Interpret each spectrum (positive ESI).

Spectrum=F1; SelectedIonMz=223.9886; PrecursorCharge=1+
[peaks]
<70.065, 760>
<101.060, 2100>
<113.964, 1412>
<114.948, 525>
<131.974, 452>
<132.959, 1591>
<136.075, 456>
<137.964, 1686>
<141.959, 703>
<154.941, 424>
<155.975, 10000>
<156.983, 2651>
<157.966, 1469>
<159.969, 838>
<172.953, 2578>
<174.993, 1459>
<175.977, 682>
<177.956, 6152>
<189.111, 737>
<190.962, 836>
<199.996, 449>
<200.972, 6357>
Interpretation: Likely inorganic or metal-containing ion. RT 0.7 min.

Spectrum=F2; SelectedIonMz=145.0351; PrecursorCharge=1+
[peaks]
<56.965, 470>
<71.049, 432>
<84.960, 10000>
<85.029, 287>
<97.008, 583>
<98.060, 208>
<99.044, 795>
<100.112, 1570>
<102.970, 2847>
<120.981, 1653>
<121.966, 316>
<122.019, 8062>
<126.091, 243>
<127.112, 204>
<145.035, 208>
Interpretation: Small ions: 99.044 C5H7O2+. Formula: undetermined. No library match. RT 0.6 min.

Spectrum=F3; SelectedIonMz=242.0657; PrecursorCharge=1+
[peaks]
<60.045, 298>
<88.039, 1084> "C3H6NO2+ (C7H6O4 lost)"
<89.060, 263>
<106.050, 2111> "C3H8NO3+ (C7H4O3 lost)"
<124.039, 207>
<137.023, 10000> "C7H5O3+ (C3H7NO3 lost)"
<138.027, 269>
Interpretation: [M+H]+ of C10H11NO6; best candidate, uncertain: N-(2,3-Dihydroxybenzoyl)-serine, O=C(NC(CO)C(=O)O)c1cccc(O)c1O. Class: Carboxylic acids and derivatives. RT 0.8 min.
Chance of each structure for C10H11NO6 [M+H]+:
- N-(2,3-Dihydroxybenzoyl)-serine, O=C(NC(CO)C(=O)O)c1cccc(O)c1O, p=0.52
- 2-[(2,4-dihydroxybenzoyl)amino]-3-hydroxypropanoic acid, O=C(NC(CO)C(=O)O)c1ccc(O)cc1O, p=0.14
- 2-[(2,6-dihydroxybenzoyl)amino]-3-hydroxypropanoic acid, O=C(NC(CO)C(=O)O)c1c(O)cccc1O, p=0.07
- none of these, p=0.27

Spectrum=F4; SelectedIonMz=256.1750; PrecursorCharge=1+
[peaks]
<89.060, 10000> "C4H9O2+ (C6H17NO4 lost)"
<90.063, 290>
<107.070, 268>
<133.086, 5986> "C6H13O3+ (C4H13NO3 lost)"
<140.068, 221>
<151.097, 492> "C6H15O4+ (C4H11NO2 lost)"
<173.076, 223>
<177.112, 797> "C8H17O4+ (C2H9NO2 lost)"
<195.123, 418> "C8H19O5+ (C2H7NO lost)"
<220.089, 569>
<239.149, 5322> "C10H23O6+ (NH3 lost)"
<240.153, 313>
Interpretation: [M+NH4]+ of C10H22O6; probably pentaethylene glycol, OCCOCCOCCOCCOCCO or a near isomer. Class: Organooxygen compounds. RT 0.8 min.
Chance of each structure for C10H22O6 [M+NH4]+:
- pentaethylene glycol, OCCOCCOCCOCCOCCO, p=0.45
- none of these, p=0.55

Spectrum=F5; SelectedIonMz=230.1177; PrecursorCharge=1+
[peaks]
<55.935, 58>
<64.907, 57>
<70.065, 502> "C4H8N+ (C10H8O2 lost)"
<71.050, 61>
<72.081, 253> "C4H10N+ (C10H6O2 lost)"
<84.045, 81>
<84.081, 914> "C5H10N+ (C9H6O2 lost)"
<86.096, 916>
<100.076, 354> "C5H10NO+ (C9H6O lost)"
<110.071, 530>
<116.070, 955> "C5H10NO2+ (C9H6 lost)"
<120.081, 414> "C8H10N+ (C6H6O2 lost)"
<125.107, 1081>
<126.091, 2830> "C7H12NO+ (C7H4O lost)"
<128.951, 147>
<129.102, 87>
<143.118, 463>
<185.128, 2668>
<215.094, 1132> "C13H13NO2+•"
<215.210, 91>
<230.118, 10000> "C14H16NO2+ precursor"
Interpretation: Ion formula probably C14H16NO2+. RT 0.7 min.

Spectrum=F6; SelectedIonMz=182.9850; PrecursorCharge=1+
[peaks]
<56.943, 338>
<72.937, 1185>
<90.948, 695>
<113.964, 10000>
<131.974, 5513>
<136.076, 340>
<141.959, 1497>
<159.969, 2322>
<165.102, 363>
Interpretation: Likely inorganic or metal-containing ion. RT 0.7 min.

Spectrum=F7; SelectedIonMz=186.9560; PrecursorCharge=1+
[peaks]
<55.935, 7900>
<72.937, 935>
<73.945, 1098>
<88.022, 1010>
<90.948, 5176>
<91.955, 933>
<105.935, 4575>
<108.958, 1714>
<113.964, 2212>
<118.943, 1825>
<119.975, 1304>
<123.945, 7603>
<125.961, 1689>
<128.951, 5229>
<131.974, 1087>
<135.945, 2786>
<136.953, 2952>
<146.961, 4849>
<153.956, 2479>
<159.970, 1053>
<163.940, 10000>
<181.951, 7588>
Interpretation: Likely inorganic or metal-containing ion. RT 0.8 min.

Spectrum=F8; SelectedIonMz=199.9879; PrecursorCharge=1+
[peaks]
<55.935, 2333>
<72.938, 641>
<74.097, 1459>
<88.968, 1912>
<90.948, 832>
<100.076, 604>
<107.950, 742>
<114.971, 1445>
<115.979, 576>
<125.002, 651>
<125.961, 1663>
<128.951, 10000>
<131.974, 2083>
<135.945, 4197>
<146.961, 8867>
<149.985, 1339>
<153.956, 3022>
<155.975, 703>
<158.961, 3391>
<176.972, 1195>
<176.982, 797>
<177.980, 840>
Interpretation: Likely inorganic or metal-containing ion. RT 0.6 min.

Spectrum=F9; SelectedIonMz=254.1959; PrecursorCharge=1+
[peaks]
<59.050, 1693> "C3H7O+ (C8H21NO4 lost)"
<70.065, 288>
<84.044, 1050>
<87.044, 267>
<89.060, 9243> "C4H9O2+ (C7H19NO3 lost)"
<103.039, 251>
<103.075, 2053> "C5H11O2+ (C6H17NO3 lost)"
<107.070, 902> "C4H11O3+ (C7H17NO2 lost)"
<133.086, 7202> "C6H13O3+ (C5H15NO2 lost)"
<147.102, 962>
<151.096, 3240> "C6H15O4+ (C5H13NO lost)"
<164.071, 534>
<173.076, 2028>
<178.069, 210>
<184.069, 265>
<188.070, 227>
<191.128, 760> "C9H19O4+ (C2H9NO lost)"
<203.938, 210>
<209.138, 10000> "C9H21O5+ (C2H7N lost)"
<210.141, 226>
<213.922, 1449>
<231.935, 321>
Interpretation: Ion C11H28NO5+, likely [M+NH4]+ of C11H24O5; structure open. RT 0.8 min.
Chance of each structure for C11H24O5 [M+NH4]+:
- 2-[2-[2-(1-ethoxypropan-2-yloxy)ethoxy]ethoxy]ethanol, CCOCC(C)OCCOCCOCCO, p=0.15
- CCOC(C)COCCOCCOCCO (in silico), p=0.07
- none of these, p=0.78

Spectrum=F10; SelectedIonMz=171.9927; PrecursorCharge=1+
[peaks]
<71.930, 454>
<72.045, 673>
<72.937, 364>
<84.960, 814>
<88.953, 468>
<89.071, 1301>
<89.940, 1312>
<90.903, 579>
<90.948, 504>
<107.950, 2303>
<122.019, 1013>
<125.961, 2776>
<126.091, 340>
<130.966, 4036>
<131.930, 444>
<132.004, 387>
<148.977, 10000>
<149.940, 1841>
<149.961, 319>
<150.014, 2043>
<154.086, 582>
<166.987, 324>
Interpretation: Likely inorganic or metal-containing ion. RT 0.7 min.

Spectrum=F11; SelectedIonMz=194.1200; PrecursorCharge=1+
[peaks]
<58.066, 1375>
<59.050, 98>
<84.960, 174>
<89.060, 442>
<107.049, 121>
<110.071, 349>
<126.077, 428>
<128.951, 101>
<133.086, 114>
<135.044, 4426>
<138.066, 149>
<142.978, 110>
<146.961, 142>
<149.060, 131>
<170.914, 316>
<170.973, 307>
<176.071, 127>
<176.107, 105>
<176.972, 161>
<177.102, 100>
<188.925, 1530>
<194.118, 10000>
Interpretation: Small ions: 89.060 C4H9O2+, 58.066 C3H8N+. Formula: undetermined. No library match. RT 0.6 min.

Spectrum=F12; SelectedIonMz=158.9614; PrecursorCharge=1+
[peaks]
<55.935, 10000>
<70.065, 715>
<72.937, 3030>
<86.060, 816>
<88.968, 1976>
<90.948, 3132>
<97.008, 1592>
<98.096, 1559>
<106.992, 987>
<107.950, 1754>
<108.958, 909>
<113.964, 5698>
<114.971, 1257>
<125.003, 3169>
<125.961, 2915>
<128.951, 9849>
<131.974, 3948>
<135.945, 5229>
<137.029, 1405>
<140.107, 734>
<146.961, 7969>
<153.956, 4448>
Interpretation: Likely inorganic or metal-containing ion. RT 0.6 min.

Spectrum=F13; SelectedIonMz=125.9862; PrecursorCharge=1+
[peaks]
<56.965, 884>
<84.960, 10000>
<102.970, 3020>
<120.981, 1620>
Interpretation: Likely calcium adduct ion: CaC3H4NO2+. RT 0.6 min.

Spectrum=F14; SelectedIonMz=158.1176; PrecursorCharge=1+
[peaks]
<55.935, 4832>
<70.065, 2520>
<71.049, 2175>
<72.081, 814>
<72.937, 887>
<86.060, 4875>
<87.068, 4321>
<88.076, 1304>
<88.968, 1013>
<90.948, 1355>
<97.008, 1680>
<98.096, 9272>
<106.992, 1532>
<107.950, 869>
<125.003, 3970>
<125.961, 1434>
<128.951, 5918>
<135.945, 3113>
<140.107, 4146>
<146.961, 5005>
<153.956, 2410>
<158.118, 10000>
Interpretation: Ion C8H16NO2+, likely [M+H]+ of C8H15NO2; structure open. RT 0.7 min.

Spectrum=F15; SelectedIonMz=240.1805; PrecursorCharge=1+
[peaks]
<55.055, 550> "C4H7+ (C6H19NO5 lost)"
<59.050, 583> "C3H7O+ (C7H19NO4 lost)"
<70.065, 2552>
<72.081, 715>
<89.060, 4740> "C4H9O2+ (C6H17NO3 lost)"
<93.034, 446> "C6H5O+ (C4H21NO4 lost)"
<94.941, 433>
<100.076, 586>
<103.039, 456> "C4H7O3+ (C6H19NO2 lost)"
<105.034, 458>
<107.049, 464> "C7H7O+ (C3H19NO4 lost)"
<123.044, 554>
<129.102, 607>
<133.086, 4362>
<177.112, 612> "C8H17O4+ (C2H9NO lost)"
<178.050, 694>
<193.929, 757>
<194.082, 763>
<195.123, 10000> "C8H19O5+ (C2H7N lost)"
<204.113, 4617>
<211.942, 647>
<222.123, 2856>
Interpretation: Composition C10H26NO5+; not identified further. Class: Organooxygen compounds. This scan alone may not settle the call. RT 0.6 min.

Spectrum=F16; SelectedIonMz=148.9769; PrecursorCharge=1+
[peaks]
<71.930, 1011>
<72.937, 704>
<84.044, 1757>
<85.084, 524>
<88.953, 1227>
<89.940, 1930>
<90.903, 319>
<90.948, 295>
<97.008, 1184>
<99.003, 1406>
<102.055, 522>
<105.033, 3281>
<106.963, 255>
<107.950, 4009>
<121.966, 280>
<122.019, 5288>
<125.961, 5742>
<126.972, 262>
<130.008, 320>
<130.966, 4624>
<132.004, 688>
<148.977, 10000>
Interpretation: Likely iron adduct ion: FeC2H7NO3+. RT 0.8 min.

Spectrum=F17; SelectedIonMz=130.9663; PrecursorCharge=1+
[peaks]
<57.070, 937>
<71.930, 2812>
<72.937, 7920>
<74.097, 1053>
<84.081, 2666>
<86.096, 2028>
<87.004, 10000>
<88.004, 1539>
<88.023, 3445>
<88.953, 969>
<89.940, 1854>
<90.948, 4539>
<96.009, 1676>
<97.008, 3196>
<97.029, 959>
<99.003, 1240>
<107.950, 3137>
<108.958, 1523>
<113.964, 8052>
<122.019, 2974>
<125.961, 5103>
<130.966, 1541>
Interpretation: Likely iron adduct ion: FeC2H5NO2+. RT 0.6 min.

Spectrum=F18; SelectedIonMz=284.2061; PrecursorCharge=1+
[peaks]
<89.060, 7339> "C4H9O2+ (C8H21NO4 lost)"
<133.086, 6367> "C6H13O3+ (C6H17NO3 lost)"
<151.096, 549> "C6H15O4+ (C6H15NO2 lost)"
<177.112, 1164>
<195.123, 208>
<239.149, 10000> "C10H23O6+ (C2H7N lost)"
<240.152, 851>
Interpretation: [M+NH4]+ of C12H26O6; best candidate, uncertain: 3,6,9,12,15-Pentaoxaheptadecan-1-ol, CCOCCOCCOCCOCCOCCO. Class: Organooxygen compounds. RT 0.7 min.
Chance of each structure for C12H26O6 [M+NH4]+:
- 3,6,9,12,15-Pentaoxaheptadecan-1-ol, CCOCCOCCOCCOCCOCCO, p=0.55
- none of these, p=0.45

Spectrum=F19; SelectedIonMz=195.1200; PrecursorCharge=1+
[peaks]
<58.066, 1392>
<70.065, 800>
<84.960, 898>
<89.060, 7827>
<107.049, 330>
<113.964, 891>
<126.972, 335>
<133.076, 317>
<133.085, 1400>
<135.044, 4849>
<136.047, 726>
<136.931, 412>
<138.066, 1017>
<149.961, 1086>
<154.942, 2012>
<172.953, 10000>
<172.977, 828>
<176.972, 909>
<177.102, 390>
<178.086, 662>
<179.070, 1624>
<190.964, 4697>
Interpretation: Small ions: 70.065 C4H8N+. Formula: undetermined. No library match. RT 0.6 min.

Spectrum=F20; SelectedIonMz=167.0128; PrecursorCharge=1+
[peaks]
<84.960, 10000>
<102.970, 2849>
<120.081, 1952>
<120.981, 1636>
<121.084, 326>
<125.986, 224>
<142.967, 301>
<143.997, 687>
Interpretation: Likely calcium adduct ion: CaC5H7N2O2+. RT 0.6 min.

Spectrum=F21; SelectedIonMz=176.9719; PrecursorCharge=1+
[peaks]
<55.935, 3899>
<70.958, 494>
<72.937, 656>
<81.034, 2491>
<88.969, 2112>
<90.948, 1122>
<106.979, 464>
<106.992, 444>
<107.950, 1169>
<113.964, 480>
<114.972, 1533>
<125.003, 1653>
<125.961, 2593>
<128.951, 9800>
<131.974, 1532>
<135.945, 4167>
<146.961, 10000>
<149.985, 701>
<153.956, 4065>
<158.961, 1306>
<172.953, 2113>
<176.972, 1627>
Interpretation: Likely inorganic or metal-containing ion. RT 0.6 min.

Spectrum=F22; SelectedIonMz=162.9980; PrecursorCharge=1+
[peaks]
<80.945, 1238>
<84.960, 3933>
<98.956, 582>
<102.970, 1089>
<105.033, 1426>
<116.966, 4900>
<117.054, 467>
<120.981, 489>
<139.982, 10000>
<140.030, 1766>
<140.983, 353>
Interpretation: Likely inorganic or metal-containing ion. This scan alone may not settle the call. RT 0.7 min.

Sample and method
Sample origin: Homo sapiens
Acquired on: Q Exactive
Preparation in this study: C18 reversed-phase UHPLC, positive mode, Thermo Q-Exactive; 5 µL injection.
This injection: method: C18 reversed-phase, positive mode, Q Exactive; time: 12:00
Dataset: SEED - - part 1 Jan 2018
